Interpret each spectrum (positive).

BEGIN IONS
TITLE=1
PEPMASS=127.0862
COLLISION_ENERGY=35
123.7237 14
91.2446 12
85.3796 11
85.0756 100 C4H9N2+ loss of C2H2O
62.2560 13
60.5639 13
52.2885 12
END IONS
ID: Ion C6H11N2O+, likely [M+H]+ of C6H10N2O; structure open. This scan alone may not settle the call. The spectrum may be mixed. It comes off at 10.7 min.

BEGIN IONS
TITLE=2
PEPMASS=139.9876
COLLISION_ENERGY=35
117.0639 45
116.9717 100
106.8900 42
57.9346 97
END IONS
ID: Likely inorganic or metal-containing ion. It comes off at 10.7 min.

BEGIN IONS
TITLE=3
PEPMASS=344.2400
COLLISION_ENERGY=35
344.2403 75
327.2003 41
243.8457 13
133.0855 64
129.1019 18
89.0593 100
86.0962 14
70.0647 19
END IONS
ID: No formula scored well. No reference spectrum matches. The spectrum may be mixed. It comes off at 10.7 min.

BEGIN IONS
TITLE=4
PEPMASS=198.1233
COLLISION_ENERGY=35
198.1230 4 precursor
154.1333 21 C8H16N3+ loss of CO2
95.0600 100 C5H7N2+ loss of C4H9NO2
91.0538 7 C7H7+ loss of C2H9N3O2
68.0491 10 C4H6N+ loss of C5H10N2O2
60.0822 3
60.0805 20 C3H10N+ protonated trimethylamine
END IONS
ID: Likely Hercynine, C[N+](C)(C)C(Cc1cnc[nH]1)C(=O)[O-] (C9H15N3O2, [M+H]+). Likely class: Carboxylic acids and derivatives. It comes off at 10.7 min.
Possible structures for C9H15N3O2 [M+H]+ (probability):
- Hercynine, C[N+](C)(C)C(Cc1cnc[nH]1)C(=O)[O-] (70%)
- not listed (30%)

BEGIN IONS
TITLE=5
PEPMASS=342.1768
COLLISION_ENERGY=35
284.6994 11
277.8487 11
237.0297 11
205.8862 11
198.9038 11
188.1021 12 C7H14N3O3+ loss of C7H10N2O2
166.9896 12
155.0810 44 C7H11N2O2+ loss of C7H13N3O3
127.0861 100 C6H11N2O+
74.9299 10
70.0647 78 C4H8N+
END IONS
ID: Ion formula probably C14H24N5O5+. Another ion of the same compound would help confirm this. It comes off at 10.7 min.

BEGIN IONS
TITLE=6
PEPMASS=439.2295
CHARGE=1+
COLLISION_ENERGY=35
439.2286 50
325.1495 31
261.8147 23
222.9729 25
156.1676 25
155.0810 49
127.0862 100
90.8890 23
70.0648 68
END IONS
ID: No formula scored well. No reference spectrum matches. It comes off at 10.7 min.

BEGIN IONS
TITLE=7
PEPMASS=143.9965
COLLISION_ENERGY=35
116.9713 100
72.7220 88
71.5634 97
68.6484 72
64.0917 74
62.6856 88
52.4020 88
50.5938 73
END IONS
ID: Likely inorganic or metal-containing ion. This scan alone may not settle the call. It comes off at 10.8 min.

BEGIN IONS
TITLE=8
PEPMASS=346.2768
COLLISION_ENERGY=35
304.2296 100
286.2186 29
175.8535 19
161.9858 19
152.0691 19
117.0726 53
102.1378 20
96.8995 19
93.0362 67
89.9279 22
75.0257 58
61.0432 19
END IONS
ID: Precursor loses C3H6 to 304.2296. Tentative formulas, best first: C19H40NO2S+ 0.21. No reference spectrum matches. It comes off at 10.8 min.

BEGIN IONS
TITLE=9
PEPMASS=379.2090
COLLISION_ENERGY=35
379.2087 100 precursor
322.9840 17
232.1396 35 C8H18N5O3+ loss of C9H9NO
173.8887 17
169.1078 16 C7H13N4O+
133.0856 21
112.0865 30 C5H10N3+
89.0591 16
70.0649 40 C4H8N+
63.0373 15
END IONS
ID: Tentatively Arg-Gly-Phe, NC(N)=NCCCC(N)C(=O)NCC(=O)NC(Cc1ccccc1)C(=O)O or a related isomer (C17H26N6O4, [M+H]+). Likely class: Polypeptides. This scan alone may not settle the call. It comes off at 10.8 min.
Possible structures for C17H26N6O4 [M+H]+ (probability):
- Arg-Gly-Phe, NC(N)=NCCCC(N)C(=O)NCC(=O)NC(Cc1ccccc1)C(=O)O (40%)
- not listed (60%)

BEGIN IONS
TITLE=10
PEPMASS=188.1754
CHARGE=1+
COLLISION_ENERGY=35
188.1751 7 precursor
171.1487 10 C9H19N2O+ loss of NH3
168.0870 4
141.9336 3
129.0876 4
117.1018 6 C5H13N2O+ loss of C4H9N
100.0753 83 C5H10NO+ loss of C4H12N2
90.1060 4
84.0591 4
72.0804 100 C4H10N+ loss of C5H12N2O
68.0704 4
51.9837 3
51.9468 3
END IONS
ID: Tentatively N1-Acetylspermidine, CC(=O)NCCCNCCCCN (C9H21N3O, [M+H]+). Likely class: Carboximidic acids and derivatives. It comes off at 10.8 min.
Possible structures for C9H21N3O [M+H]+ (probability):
- N1-Acetylspermidine, CC(=O)NCCCNCCCCN (51%)
- N8-Acetylspermidine, CC(=O)NCCCCNCCCN (6%)
- not listed (43%)

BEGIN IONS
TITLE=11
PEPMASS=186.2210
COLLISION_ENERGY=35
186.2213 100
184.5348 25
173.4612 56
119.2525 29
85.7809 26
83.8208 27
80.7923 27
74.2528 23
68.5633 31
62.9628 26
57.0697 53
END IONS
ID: Composition C12H28N+; not identified further. This scan alone may not settle the call. Much of the strong signal is not assigned to this ion. It comes off at 10.8 min.

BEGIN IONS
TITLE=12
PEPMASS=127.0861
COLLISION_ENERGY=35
98.1966 12
85.0757 100 C4H9N2+ loss of C2H2O
81.9963 10
67.2713 12
66.7928 11
56.5857 13
55.2089 10
END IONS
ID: Ion C6H11N2O+, likely [M+H]+ of C6H10N2O; structure open. This scan alone may not settle the call. The spectrum may be mixed. It comes off at 10.9 min.

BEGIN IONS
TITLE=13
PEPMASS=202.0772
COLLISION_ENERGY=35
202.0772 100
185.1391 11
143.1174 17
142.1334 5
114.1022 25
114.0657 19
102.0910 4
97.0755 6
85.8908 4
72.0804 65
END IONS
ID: No formula scored well. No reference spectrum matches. The spectrum may be mixed. It comes off at 10.9 min.

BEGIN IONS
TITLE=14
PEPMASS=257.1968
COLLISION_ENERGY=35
257.1963 16 precursor
129.1016 44 C6H13N2O+ loss of C6H12N2O
124.0953 11
112.0865 17 C5H10N3+ loss of C7H15NO2
86.0089 10
84.0804 55 C5H10N+ loss of C7H15N3O2
82.9673 10
70.0648 100 C4H8N+ loss of C8H17N3O2
END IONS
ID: Ion C12H25N4O2+, likely [M+H]+ of C12H24N4O2; structure open. Likely class: Carboxylic acids and derivatives. It comes off at 10.9 min.
Possible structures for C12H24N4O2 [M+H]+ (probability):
- CNC(=O)C(CCCCN)NC(=O)C1CCCN1 (in silico) (16%)
- not listed (84%)

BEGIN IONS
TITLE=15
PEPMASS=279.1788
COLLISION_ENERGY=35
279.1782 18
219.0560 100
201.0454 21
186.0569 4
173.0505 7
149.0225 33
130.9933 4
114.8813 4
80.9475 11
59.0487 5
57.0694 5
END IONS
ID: Composition C12H24N4NaO2+; not identified further. Another ion of the same compound would help confirm this. The spectrum may be mixed. It comes off at 10.9 min.

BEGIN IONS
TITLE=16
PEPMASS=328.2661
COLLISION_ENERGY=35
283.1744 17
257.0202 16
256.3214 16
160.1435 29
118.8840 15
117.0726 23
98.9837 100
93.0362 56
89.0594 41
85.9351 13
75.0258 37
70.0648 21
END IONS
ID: No formula scored well. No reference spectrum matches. The spectrum may be mixed. It comes off at 10.9 min.

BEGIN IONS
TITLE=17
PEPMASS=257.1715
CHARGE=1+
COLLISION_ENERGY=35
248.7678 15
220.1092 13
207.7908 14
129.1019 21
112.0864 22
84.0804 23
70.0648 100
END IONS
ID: No formula scored well. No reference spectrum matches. It comes off at 10.9 min.

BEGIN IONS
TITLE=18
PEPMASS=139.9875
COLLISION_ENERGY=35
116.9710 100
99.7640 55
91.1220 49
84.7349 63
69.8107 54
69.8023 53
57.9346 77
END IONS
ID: Likely inorganic or metal-containing ion. This scan alone may not settle the call. It comes off at 11.0 min.

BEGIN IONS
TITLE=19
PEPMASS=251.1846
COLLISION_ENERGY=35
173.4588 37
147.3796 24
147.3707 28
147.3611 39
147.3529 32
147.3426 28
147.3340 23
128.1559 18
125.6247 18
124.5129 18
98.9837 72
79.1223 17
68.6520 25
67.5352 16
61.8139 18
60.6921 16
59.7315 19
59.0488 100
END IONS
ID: Ion formula probably C12H27O5+. Much of the strong signal is not assigned to this ion. It comes off at 11.0 min.

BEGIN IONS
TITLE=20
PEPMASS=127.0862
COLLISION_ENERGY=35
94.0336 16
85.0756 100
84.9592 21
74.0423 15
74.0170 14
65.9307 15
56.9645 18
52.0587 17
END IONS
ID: Composition C6H11N2O+; not identified further. This scan alone may not settle the call. The spectrum may be mixed. It comes off at 11.0 min.

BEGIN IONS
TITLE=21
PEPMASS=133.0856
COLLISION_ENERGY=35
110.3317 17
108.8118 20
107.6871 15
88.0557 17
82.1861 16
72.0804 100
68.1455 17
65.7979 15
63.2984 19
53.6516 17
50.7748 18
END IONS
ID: Composition C6H13O3+; not identified further. This scan alone may not settle the call. Much of the strong signal is not assigned to this ion. The spectrum may be mixed. It comes off at 11.0 min.

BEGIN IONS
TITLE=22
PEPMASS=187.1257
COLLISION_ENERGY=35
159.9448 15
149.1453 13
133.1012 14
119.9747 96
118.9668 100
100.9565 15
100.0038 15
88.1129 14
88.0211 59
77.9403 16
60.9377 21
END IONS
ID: Composition C9H19N2S+; not identified further. This scan alone may not settle the call. Much of the strong signal is not assigned to this ion. The spectrum may be mixed. It comes off at 11.0 min.

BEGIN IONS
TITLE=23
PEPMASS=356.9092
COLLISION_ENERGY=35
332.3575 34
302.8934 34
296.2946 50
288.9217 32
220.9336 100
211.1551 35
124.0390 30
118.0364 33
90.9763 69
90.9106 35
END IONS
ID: Likely inorganic or metal-containing ion. This scan alone may not settle the call. It comes off at 11.0 min.

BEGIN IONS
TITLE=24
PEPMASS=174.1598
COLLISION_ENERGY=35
145.0900 26
113.9159 31
86.0960 100 C5H12N+ loss of C3H8N2O
73.8895 28
END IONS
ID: Ion C8H20N3O+, likely [M+H]+ of C8H19N3O; structure open. It comes off at 11.0 min.

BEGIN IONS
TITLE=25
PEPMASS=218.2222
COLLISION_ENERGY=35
208.9479 8
199.9667 7
192.1408 7
183.1244 9
86.0960 100 C5H12N+ loss of C6H16N2O
72.0802 9 C4H10N+ loss of C7H18N2O
58.0648 21 C3H8N+ loss of C8H20N2O
55.9109 9
55.9063 7
END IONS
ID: Ion formula probably C11H28N3O+. It comes off at 11.1 min.
Possible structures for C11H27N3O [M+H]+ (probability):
- 3-[3-[3-(ethylamino)propylamino]propylamino]propan-1-ol, CCNCCCNCCCNCCCO (12%)
- not listed (88%)

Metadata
Organism: Homo sapiens
Acquired on: Obitrap ID-X Tribrid
This injection: time: 2-10 days (fresh, pre-placement); method: HILIC, positive ESI, metabolomics; clinical group: deceased body donor; material: tibial bone; decomposition stage: Fresh
Study: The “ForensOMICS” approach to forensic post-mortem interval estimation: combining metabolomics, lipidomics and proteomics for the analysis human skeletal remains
